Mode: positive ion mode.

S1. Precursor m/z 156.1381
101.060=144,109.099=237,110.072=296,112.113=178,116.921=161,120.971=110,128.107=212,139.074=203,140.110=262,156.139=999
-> Tentative composition C9H18NO+. Retention time: 130 s.

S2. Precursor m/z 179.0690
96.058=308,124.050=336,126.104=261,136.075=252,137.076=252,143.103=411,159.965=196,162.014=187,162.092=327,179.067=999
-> Tentative composition C8H12NaO3+. This ion alone may not settle the call. Retention time: 89 s.

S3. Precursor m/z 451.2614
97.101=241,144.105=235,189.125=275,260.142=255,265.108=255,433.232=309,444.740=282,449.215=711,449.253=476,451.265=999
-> Low-mass fragments fit 97.101 C7H13+. Retention time: 214 s.

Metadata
Organism or sample type: Homo sapiens
Acquired on: maXis
Sample metadata: method: reverse phase C18, positive ESI, Maxis Impact II; time: Week 9; material: skin swab, upper back; clinical group: healthy
Project: Lululemon clothes study
